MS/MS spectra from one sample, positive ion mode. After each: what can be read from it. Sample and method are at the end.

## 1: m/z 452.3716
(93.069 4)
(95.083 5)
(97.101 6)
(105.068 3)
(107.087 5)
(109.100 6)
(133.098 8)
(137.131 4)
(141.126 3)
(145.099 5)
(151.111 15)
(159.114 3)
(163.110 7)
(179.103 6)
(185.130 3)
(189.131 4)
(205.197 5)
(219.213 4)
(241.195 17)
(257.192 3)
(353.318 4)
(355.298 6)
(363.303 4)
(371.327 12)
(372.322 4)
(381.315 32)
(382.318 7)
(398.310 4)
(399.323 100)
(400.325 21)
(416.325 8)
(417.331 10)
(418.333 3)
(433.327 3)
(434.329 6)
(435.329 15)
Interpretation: Tentative composition C27H50NO4+. Estimated probability 0.57. RT = 8.2 min.
Peak formulas, by exact mass: 97.101: C7H13+; 107.087: C8H11+; 109.100: C8H13+; 137.131: C10H17+; 151.111: C10H15O+; 163.110: C11H15O+; 241.195: C18H25+; 353.318: C26H41+ loss of CH9NO4; 355.298: C25H39O+ loss of C2H11NO3; 363.303: C27H39+ loss of H11NO4; 371.327: C26H43O+ loss of CH7NO3; 381.315: C27H41O+ loss of H9NO3; 399.323: C27H43O2+ loss of 2 H2O + NH3; 417.331: C27H45O3+ loss of H2O + NH3

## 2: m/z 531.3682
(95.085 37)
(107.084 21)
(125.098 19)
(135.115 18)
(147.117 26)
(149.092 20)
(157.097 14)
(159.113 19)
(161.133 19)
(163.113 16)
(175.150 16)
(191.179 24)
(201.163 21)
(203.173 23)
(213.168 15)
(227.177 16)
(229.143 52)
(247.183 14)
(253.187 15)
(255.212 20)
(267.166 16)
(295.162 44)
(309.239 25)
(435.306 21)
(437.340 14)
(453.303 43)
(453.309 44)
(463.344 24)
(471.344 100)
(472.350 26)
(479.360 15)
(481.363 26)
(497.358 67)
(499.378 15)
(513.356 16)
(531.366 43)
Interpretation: Tentative composition C32H51O6+. Estimated probability 0.76. RT = 8.4 min.
Peak formulas, by exact mass: 95.085: C7H11+; 107.084: C8H11+; 125.098: C8H13O+; 135.115: C10H15+; 147.117: C11H15+; 191.179: C14H23+; 201.163: C15H21+; 227.177: C17H23+; 229.143: C12H21O4+; 255.212: C19H27+; 309.239: C19H33O3+; 435.306: C26H43O5+ loss of C6H8O; 437.340: C30H45O2+ loss of C2H6O4; 453.303: C29H41O4+ loss of C3H10O2; 463.344: C28H47O5+ loss of C4H4O; 471.344: C30H47O4+ loss of C2H4O2; 513.356: C32H49O5+ loss of H2O; 531.366: C32H51O6+ precursor

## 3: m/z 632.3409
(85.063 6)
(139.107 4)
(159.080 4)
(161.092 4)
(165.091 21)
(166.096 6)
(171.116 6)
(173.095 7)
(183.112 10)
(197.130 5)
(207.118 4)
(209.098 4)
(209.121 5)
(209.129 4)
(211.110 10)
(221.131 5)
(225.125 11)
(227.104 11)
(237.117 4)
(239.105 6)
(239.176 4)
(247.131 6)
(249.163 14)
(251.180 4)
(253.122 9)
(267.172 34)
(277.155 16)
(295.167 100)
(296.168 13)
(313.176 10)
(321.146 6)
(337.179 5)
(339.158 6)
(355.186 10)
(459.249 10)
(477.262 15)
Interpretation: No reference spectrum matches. Formula candidates: C32H51NNaO10+ 0.11. RT = 8.4 min

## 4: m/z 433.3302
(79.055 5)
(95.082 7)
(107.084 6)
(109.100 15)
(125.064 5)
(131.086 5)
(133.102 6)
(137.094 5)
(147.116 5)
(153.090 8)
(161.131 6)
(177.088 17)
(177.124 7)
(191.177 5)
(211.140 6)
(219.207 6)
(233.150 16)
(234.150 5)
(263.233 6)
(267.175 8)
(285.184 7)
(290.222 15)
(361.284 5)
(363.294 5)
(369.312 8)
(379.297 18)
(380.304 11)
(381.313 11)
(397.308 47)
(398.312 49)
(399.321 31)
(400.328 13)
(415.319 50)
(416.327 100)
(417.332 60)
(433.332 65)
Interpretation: Tentative composition C27H45O4+. Estimated probability 0.82. RT = 8.4 min.
Peak formulas, by exact mass: 79.055: C6H7+; 107.084: C8H11+; 109.100: C8H13+; 131.086: C10H11+; 137.094: C9H13O+; 147.116: C11H15+; 153.090: C9H13O2+; 191.177: C14H23+; 263.233: C18H31O+ loss of C9H14O3; 361.284: C27H37+ loss of H8O4; 369.312: C26H41O+ loss of CH2O2 + H2O; 379.297: C27H39O+ loss of 3 H2O; 397.308: C27H41O2+ loss of 2 H2O; 415.319: C27H43O3+ loss of H2O; 433.332: C27H45O4+ precursor

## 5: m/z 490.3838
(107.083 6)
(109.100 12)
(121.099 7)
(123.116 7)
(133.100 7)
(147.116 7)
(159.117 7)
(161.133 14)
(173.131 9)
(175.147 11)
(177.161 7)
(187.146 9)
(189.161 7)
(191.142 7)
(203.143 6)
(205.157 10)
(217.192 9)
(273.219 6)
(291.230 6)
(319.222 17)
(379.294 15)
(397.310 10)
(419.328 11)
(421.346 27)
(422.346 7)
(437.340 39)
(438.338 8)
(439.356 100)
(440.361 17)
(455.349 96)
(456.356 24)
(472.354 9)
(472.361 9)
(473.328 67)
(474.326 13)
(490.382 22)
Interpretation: Tentative composition C30H52NO4+. This scan alone may not settle the call. RT = 8.3 min

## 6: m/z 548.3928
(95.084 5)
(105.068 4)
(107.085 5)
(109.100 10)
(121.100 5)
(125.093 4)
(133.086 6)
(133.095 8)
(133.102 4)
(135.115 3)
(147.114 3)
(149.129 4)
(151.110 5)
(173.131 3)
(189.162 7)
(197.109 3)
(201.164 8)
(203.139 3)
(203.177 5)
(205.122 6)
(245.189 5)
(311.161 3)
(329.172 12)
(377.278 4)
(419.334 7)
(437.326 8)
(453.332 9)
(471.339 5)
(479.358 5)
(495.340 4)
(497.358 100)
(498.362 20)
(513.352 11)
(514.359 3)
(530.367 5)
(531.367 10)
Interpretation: Tentative composition C32H54NO6+. This scan alone may not settle the call. RT = 8.3 min

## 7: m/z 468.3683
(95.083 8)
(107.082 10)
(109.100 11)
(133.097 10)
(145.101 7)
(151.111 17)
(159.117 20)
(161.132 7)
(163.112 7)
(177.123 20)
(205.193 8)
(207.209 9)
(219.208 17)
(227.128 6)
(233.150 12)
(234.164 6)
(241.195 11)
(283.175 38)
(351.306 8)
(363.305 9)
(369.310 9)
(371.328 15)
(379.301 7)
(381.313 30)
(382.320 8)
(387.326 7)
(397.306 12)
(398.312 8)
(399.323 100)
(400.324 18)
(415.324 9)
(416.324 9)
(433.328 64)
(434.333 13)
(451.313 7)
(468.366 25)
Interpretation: The ion is C27H50NO5+. Estimated probability 0.99. RT = 8.3 min.
Peak formulas, by exact mass: 95.083: C7H11+; 109.100: C8H13+; 145.101: C11H13+; 151.111: C10H15O+; 159.117: C12H15+; 163.112: C11H15O+; 205.193: C15H25+; 207.209: C15H27+; 219.208: C16H27+; 227.128: C12H19O4+; 233.150: C15H21O2+; 241.195: C18H25+; 351.306: C26H39+ loss of CH11NO5; 369.310: C26H41O+ loss of CH9NO4; 371.328: C26H43O+ loss of CH7NO4; 379.301: C27H39O+ loss of H11NO4; 387.326: C26H43O2+ loss of CH7NO3; 397.306: C27H41O2+ loss of H9NO3; 415.324: C27H43O3+ loss of 2 H2O + NH3; 433.328: C27H45O4+ loss of H2O + NH3; 468.366: C27H50NO5+ precursor

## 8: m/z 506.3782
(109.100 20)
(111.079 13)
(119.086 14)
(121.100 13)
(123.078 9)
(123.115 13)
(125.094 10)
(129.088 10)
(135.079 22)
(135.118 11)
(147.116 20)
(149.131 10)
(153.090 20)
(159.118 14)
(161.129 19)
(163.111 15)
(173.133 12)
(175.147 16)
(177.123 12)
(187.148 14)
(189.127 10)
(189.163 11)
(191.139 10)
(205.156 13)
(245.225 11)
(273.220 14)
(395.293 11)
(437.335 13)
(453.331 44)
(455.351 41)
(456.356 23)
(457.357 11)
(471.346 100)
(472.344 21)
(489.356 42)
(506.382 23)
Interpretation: The ion is C30H52NO5+. This scan alone may not settle the call. Estimated probability 0.94. RT = 8.3 min.
Peak formulas, by exact mass: 109.100: C8H13+; 111.079: C7H11O+; 119.086: C9H11+; 123.115: C9H15+; 125.094: C8H13O+; 135.079: C9H11O+; 135.118: C10H15+; 147.116: C11H15+; 153.090: C9H13O2+; 159.118: C12H15+; 163.111: C11H15O+; 173.133: C13H17+; 175.147: C13H19+; 187.148: C14H19+; 189.127: C13H17O+; 189.163: C14H21+; 205.156: C14H21O+; 245.225: C18H29+; 273.220: C19H29O+; 395.293: C27H39O2+ loss of C3H13NO3; 453.331: C30H45O3+ loss of 2 H2O + NH3; 471.346: C30H47O4+ loss of H2O + NH3; 472.344: C29H46NO4+ loss of CH6O; 489.356: C30H49O5+ loss of NH3; 506.382: C30H52NO5+ precursor

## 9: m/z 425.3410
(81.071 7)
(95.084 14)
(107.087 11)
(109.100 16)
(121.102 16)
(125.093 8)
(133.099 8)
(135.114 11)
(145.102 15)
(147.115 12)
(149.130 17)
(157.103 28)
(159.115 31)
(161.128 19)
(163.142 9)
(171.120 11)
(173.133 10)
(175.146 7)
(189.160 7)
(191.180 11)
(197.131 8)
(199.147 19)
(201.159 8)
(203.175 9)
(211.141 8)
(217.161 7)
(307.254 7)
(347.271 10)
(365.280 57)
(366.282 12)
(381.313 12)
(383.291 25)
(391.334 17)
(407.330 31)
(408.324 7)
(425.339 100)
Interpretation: Tentative composition C29H45O2+. Estimated probability 0.84. RT = 8.4 min.
Peak formulas, by exact mass: 81.071: C6H9+; 95.084: C7H11+; 107.087: C8H11+; 109.100: C8H13+; 145.102: C11H13+; 159.115: C12H15+; 173.133: C13H17+; 175.146: C13H19+; 191.180: C14H23+; 197.131: C15H17+; 199.147: C15H19+; 217.161: C15H21O+; 347.271: C26H35+ loss of C3H10O2; 365.280: C26H37O+ loss of C3H8O; 381.313: C27H41O+ loss of C2H4O; 383.291: C26H39O2+ loss of C3H6; 407.330: C29H43O+ loss of H2O; 425.339: C29H45O2+ precursor

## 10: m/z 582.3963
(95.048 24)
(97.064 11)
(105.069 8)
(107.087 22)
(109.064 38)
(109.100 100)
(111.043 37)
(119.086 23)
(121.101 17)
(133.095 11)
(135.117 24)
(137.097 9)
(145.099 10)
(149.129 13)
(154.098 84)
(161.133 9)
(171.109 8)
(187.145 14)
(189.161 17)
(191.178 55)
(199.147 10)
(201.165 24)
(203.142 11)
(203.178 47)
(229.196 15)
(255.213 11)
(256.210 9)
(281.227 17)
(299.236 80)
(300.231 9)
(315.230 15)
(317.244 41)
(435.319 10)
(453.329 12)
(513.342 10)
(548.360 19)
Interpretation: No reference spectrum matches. Formula candidates: C32H56NO8+ 0.16; C39H52NO3+ 0.13. Low-mass fragments fit 135.117 C10H15+, 107.087 C8H11+. RT = 8.4 min

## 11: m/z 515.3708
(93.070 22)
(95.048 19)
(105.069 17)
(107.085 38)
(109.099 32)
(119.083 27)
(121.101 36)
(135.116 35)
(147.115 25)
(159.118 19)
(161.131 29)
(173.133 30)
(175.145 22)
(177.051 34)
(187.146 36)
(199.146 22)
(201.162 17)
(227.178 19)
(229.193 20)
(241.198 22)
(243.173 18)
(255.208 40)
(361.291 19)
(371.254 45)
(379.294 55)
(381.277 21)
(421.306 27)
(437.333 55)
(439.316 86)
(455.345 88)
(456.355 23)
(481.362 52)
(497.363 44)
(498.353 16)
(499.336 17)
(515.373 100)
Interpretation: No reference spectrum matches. Formula candidates: C27H51N2O7+ 0.33. Precursor loses H2O to 497.363. Low-mass fragments fit 93.070 C7H9+. RT = 8.5 min

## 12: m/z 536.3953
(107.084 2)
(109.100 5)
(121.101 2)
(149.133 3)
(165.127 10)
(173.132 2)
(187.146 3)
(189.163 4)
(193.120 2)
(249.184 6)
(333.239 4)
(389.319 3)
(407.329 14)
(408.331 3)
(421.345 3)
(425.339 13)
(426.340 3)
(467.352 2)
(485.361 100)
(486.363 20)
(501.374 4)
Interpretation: Tentative composition C31H54NO6+. This scan alone may not settle the call. RT = 8.3 min

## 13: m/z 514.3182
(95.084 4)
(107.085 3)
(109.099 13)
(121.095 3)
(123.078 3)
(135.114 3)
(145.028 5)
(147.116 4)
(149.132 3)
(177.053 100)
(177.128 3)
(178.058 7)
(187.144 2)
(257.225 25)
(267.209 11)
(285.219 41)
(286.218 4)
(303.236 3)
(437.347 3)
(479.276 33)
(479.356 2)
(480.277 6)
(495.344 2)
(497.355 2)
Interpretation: Tentative composition C30H44NO6+. Estimated probability 0.57. RT = 8.3 min.
Peak formulas, by exact mass: 95.084: C7H11+; 109.099: C8H13+; 145.028: C9H5O2+; 147.116: C11H15+; 177.053: C10H9O3+; 257.225: C19H29+; 267.209: C20H27+; 285.219: C20H29O+; 286.218: C19H28NO+; 479.276: C30H39O5+ loss of H2O + NH3

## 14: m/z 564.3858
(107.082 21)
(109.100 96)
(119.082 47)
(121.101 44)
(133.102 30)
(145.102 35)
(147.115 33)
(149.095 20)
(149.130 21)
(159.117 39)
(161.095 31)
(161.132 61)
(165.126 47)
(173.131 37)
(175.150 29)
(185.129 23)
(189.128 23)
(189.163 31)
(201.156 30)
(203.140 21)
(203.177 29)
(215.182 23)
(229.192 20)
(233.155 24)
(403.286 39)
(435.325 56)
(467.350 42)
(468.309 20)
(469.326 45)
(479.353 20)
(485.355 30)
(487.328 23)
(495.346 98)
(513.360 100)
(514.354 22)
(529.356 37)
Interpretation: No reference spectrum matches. No formula scored well. RT = 8.3 min

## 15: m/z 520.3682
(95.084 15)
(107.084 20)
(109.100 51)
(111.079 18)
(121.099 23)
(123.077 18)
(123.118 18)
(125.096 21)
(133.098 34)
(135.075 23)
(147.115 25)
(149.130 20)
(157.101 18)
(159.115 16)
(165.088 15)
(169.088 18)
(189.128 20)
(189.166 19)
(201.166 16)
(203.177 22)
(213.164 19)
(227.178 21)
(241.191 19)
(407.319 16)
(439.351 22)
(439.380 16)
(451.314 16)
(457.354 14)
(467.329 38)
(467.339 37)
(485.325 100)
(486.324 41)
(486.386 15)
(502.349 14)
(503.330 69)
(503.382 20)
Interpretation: Tentative composition C30H50NO6+. This scan alone may not settle the call. Estimated probability 0.66. RT = 8.4 min.
Peak formulas, by exact mass: 95.084: C7H11+; 107.084: C8H11+; 109.100: C8H13+; 111.079: C7H11O+; 123.118: C9H15+; 125.096: C8H13O+; 147.115: C11H15+; 157.101: C12H13+; 159.115: C12H15+; 189.128: C13H17O+; 203.177: C15H23+; 213.164: C16H21+; 227.178: C17H23+; 467.339: C27H47O6+ loss of C3H3N; 485.325: C30H45O5+ loss of H2O + NH3; 486.324: C29H44NO5+ loss of CH6O; 502.349: C30H48NO5+ loss of H2O; 503.330: C30H47O6+ loss of NH3

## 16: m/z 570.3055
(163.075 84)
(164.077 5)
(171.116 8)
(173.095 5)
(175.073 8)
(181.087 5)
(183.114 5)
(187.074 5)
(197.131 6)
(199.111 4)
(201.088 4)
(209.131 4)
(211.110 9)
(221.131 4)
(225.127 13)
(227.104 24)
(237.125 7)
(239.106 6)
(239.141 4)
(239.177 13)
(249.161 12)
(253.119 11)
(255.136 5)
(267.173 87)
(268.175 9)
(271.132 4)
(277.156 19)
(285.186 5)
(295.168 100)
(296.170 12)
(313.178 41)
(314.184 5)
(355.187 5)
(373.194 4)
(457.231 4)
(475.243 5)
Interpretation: Tentative composition C30H45NNaO8+. This ion alone may not settle the call. Estimated probability 0.66. RT = 8.3 min.
Peak formulas, by exact mass: 163.075: C10H11O2+; 175.073: C9H12NaO2+; 181.087: C10H13O3+; 199.111: C14H15O+; 225.127: C16H17O+; 285.186: C19H25O2+

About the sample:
Organism: Euphorbia milii
Mass spectrometer: Maxis II q-TOF
Preparation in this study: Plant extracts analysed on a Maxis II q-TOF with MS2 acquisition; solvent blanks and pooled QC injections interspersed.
Dataset: Various plant parts
Keywords: Euphorbia, LC-MS
